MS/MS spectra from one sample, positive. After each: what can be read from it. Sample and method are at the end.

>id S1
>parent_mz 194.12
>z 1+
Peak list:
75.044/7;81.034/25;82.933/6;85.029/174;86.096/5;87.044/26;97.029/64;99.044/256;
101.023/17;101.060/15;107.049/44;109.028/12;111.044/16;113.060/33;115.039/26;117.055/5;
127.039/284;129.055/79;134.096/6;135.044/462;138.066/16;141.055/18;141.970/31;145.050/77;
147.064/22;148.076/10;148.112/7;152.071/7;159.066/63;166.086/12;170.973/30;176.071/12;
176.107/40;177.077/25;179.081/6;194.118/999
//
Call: Formula: undetermined. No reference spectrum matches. Eluted at 56 s.

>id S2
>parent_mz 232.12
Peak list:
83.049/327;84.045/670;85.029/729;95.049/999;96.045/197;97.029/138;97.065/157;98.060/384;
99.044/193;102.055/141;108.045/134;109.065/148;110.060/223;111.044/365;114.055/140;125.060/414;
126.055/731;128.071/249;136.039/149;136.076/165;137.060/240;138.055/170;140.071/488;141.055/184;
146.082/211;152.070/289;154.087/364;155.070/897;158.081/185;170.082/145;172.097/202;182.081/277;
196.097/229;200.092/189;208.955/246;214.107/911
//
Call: Small ions: 172.097 C8H14NO3+, 170.082 C8H12NO3+, 158.081 C7H12NO3+, 155.070 C8H11O3+, 154.087 C8H12NO2+, 146.082 C6H12NO3+, 141.055 C7H9O3+, 140.071 C7H10NO2+, 126.055 C6H8NO2+, 114.055 C5H8NO2+, 111.044 C6H7O2+, 110.060 C6H8NO+, 109.065 C7H9O+, 102.055 C4H8NO2+, 99.044 C5H7O2+, 98.060 C5H8NO+, 97.065 C6H9O+, 97.029 C5H5O2+, 96.045 C5H6NO+, 95.049 C6H7O+, 85.029 C4H5O2+, 84.045 C4H6NO+, 83.049 C5H7O+. Commonly read as 84.045 (glutamate or glutamine fragment), though other structures fit. Formula: undetermined. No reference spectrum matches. Eluted at 56 s.

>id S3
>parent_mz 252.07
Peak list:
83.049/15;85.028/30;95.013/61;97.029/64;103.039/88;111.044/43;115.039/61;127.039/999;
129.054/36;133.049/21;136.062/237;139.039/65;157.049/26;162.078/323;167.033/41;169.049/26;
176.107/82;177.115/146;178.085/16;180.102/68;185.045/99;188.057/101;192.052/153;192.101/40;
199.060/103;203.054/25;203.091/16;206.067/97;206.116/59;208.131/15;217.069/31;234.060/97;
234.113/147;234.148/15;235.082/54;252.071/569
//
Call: Small ions: 139.039 C7H7O3+, 136.062 C5H6N5+, 127.039 C6H7O3+, 115.039 C5H7O3+, 103.039 C4H7O3+, 97.029 C5H5O2+, 95.013 C5H3O2+. Commonly read as 136.062 (protonated adenine), though other structures fit. Formula: undetermined. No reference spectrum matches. Eluted at 56 s.

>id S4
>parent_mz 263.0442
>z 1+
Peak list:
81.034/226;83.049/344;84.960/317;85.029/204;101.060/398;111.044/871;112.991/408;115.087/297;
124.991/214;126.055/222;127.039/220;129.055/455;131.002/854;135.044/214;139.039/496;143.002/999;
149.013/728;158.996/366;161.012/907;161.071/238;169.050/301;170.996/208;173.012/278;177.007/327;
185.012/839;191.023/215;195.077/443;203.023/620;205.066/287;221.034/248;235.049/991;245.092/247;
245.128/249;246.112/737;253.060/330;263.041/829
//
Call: Reads as metal adduct ion. Eluted at 57 s.

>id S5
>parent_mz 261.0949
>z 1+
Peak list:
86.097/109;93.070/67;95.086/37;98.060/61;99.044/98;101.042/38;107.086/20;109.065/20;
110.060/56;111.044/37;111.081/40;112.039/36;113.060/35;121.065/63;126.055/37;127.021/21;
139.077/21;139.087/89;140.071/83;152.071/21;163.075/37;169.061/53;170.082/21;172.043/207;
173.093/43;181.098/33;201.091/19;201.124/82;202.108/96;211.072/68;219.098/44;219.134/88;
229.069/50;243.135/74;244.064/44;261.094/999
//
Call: Small ions: 170.082 C8H12NO3+, 169.061 C7H9N2O3+, 152.071 C8H10NO2+, 140.071 C7H10NO2+, 139.087 C7H11N2O+, 126.055 C6H8NO2+, 121.065 C8H9O+, 113.060 C6H9O2+, 112.039 C5H6NO2+, 111.081 C7H11O+, 111.044 C6H7O2+, 110.060 C6H8NO+, 109.065 C7H9O+, 107.086 C8H11+, 99.044 C5H7O2+, 98.060 C5H8NO+, 95.086 C7H11+, 93.070 C7H9+, 86.097 C5H12N+. Commonly read as 86.097 (leucine or isoleucine immonium), though other structures fit. Formula: undetermined. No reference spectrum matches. Eluted at 57 s.

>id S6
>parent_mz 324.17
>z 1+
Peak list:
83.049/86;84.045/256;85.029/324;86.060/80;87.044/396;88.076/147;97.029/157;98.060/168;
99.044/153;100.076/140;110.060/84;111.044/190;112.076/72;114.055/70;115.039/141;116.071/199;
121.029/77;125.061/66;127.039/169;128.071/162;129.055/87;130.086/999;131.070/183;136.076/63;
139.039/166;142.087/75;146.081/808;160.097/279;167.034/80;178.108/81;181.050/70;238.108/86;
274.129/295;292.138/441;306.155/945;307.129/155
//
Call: Small ions: 160.097 C7H14NO3+, 146.081 C6H12NO3+, 142.087 C7H12NO2+, 136.076 C8H10NO+, 131.070 C6H11O3+, 130.086 C6H12NO2+, 129.055 C6H9O3+, 128.071 C6H10NO2+, 116.071 C5H10NO2+, 115.039 C5H7O3+, 114.055 C5H8NO2+, 112.076 C6H10NO+, 111.044 C6H7O2+, 110.060 C6H8NO+, 100.076 C5H10NO+, 99.044 C5H7O2+, 98.060 C5H8NO+, 97.029 C5H5O2+, 88.076 C4H10NO+, 87.044 C4H7O2+, 86.060 C4H8NO+, 85.029 C4H5O2+, 84.045 C4H6NO+, 83.049 C5H7O+. Commonly read as 84.045 (glutamate or glutamine fragment), though other structures fit. Formula: undetermined. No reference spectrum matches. Eluted at 58 s.

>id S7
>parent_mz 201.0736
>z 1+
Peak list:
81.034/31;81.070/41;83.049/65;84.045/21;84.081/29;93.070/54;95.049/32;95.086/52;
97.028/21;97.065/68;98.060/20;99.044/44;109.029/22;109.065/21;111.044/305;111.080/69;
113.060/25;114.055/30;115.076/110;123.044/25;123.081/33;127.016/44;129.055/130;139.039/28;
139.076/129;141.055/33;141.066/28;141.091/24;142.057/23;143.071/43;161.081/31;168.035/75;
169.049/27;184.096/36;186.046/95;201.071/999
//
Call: Small ions: 161.081 C7H13O4+, 141.066 C6H9N2O2+, 129.055 C6H9O3+, 115.076 C6H11O2+, 98.060 C5H8NO+, 84.045 C4H6NO+. Formula: undetermined. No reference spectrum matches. Eluted at 59 s.

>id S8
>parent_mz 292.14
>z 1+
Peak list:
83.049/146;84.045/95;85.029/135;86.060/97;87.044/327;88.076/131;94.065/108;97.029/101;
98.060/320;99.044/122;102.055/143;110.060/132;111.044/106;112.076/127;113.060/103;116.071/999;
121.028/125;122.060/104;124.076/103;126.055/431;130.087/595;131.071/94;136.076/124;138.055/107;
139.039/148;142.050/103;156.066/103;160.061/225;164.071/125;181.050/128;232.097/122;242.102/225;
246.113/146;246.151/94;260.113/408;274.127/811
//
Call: Small ions: 160.061 C6H10NO4+, 156.066 C7H10NO3+, 142.050 C6H8NO3+, 131.071 C6H11O3+, 130.087 C6H12NO2+, 126.055 C6H8NO2+, 124.076 C7H10NO+, 116.071 C5H10NO2+, 113.060 C6H9O2+, 112.076 C6H10NO+, 111.044 C6H7O2+, 110.060 C6H8NO+, 102.055 C4H8NO2+, 99.044 C5H7O2+, 98.060 C5H8NO+, 97.029 C5H5O2+, 94.065 C6H8N+, 88.076 C4H10NO+, 87.044 C4H7O2+, 86.060 C4H8NO+, 85.029 C4H5O2+, 84.045 C4H6NO+, 83.049 C5H7O+. Formula: undetermined. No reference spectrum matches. Eluted at 59 s.

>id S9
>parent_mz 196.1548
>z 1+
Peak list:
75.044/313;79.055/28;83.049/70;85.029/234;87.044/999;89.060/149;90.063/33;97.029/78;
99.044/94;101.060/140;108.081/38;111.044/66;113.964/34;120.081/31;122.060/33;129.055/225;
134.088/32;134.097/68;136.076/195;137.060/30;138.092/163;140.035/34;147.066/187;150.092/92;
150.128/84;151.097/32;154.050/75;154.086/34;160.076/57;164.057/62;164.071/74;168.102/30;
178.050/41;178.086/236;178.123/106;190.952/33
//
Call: Formula: undetermined. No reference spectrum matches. Eluted at 59 s.

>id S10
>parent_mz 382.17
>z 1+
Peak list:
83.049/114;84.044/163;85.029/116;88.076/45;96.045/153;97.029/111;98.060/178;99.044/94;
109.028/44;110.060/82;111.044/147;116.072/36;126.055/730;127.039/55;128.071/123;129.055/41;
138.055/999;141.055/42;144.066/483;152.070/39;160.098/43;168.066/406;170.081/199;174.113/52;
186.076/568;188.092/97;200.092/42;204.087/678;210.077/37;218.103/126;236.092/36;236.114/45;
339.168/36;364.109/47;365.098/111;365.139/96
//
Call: Small ions: 174.113 C8H16NO3+, 170.081 C8H12NO3+, 168.066 C8H10NO3+, 144.066 C6H10NO3+, 138.055 C7H8NO2+, 128.071 C6H10NO2+, 127.039 C6H7O3+, 126.055 C6H8NO2+, 111.044 C6H7O2+, 110.060 C6H8NO+, 99.044 C5H7O2+, 98.060 C5H8NO+, 97.029 C5H5O2+, 96.045 C5H6NO+, 85.029 C4H5O2+, 84.044 C4H6NO+, 83.049 C5H7O+. Commonly read as 84.044 (glutamate or glutamine fragment), though other structures fit. Formula: undetermined. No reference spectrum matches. Eluted at 61 s.

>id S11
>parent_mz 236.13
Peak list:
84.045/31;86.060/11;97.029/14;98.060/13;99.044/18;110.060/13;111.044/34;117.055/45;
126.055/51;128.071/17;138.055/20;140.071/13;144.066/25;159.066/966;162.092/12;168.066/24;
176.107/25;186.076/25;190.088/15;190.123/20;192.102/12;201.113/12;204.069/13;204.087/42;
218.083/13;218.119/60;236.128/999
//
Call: Small ions: 126.055 C6H8NO2+. Formula: undetermined. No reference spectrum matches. Eluted at 63 s.

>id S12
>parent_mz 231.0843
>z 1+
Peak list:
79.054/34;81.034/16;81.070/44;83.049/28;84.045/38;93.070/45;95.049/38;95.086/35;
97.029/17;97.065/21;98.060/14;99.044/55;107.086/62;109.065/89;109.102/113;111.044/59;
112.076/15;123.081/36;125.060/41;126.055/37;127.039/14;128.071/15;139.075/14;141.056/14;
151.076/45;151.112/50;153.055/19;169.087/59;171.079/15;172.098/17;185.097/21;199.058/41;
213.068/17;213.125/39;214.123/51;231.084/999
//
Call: Small ions: 128.071 C6H10NO2+, 126.055 C6H8NO2+, 112.076 C6H10NO+, 107.086 C8H11+, 98.060 C5H8NO+, 95.049 C6H7O+, 93.070 C7H9+, 84.045 C4H6NO+, 81.070 C6H9+, 81.034 C5H5O+, 79.054 C6H7+. Commonly read as 84.045 (glutamate or glutamine fragment), though other structures fit. Formula: undetermined. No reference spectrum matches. Eluted at 64 s.

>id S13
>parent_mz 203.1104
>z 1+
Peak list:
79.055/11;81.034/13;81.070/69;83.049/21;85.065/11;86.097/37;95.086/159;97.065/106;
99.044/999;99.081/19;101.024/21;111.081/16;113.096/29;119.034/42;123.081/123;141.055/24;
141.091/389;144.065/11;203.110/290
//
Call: Small ions: 141.091 C8H13O2+, 99.044 C5H7O2+, 97.065 C6H9O+, 95.086 C7H11+, 81.070 C6H9+. Formula: undetermined. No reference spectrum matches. Eluted at 65 s.

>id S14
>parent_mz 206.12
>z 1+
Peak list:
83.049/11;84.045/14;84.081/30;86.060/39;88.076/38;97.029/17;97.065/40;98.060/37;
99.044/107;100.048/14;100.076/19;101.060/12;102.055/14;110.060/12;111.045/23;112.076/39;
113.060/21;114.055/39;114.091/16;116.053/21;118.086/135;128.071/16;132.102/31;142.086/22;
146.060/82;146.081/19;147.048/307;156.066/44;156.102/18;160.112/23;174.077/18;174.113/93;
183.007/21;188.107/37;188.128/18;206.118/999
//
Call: Small ions: 132.102 C6H14NO2+, 118.086 C5H12NO2+, 114.091 C6H12NO+, 113.060 C6H9O2+, 111.045 C6H7O2+, 100.076 C5H10NO+, 88.076 C4H10NO+, 86.060 C4H8NO+, 84.081 C5H10N+. Formula: undetermined. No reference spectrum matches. Eluted at 66 s.

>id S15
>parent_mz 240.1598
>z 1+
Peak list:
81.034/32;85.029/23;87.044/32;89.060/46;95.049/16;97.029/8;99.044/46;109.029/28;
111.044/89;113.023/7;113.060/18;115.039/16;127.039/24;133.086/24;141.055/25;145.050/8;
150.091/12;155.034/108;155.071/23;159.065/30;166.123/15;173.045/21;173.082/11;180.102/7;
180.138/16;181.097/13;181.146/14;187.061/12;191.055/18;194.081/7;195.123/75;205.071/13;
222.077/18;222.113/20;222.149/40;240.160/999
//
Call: Small ions: 166.123 C10H16NO+, 155.071 C8H11O3+, 150.091 C9H12NO+, 141.055 C7H9O3+, 133.086 C6H13O3+, 127.039 C6H7O3+, 115.039 C5H7O3+, 113.060 C6H9O2+, 113.023 C5H5O3+, 111.044 C6H7O2+, 109.029 C6H5O2+, 99.044 C5H7O2+, 97.029 C5H5O2+, 95.049 C6H7O+, 89.060 C4H9O2+, 87.044 C4H7O2+, 85.029 C4H5O2+, 81.034 C5H5O+. Commonly read as 133.086 (polyethylene glycol unit), 89.060 (polyethylene glycol unit), though other structures fit. Formula: undetermined. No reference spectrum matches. Eluted at 67 s.

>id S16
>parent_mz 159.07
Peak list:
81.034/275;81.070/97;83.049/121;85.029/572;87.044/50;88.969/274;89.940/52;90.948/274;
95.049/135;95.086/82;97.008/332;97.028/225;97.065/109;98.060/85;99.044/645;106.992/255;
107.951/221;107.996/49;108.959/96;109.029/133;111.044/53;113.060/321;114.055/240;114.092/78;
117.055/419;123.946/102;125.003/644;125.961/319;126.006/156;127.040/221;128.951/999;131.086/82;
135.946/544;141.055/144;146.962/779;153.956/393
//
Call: Reads as inorganic or metal-containing ion. A better scan would help confirm this. Eluted at 67 s.

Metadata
Source given for the study: environmental samples
MS platform: Q Exactive
Preparation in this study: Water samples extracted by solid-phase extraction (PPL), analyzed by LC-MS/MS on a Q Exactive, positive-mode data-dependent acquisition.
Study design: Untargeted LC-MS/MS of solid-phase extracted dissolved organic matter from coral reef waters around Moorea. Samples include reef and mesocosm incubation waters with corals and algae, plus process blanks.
Extract: solid-phase extraction (PPL)
Material: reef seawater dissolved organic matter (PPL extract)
Setting: coral reef, Moorea
Project: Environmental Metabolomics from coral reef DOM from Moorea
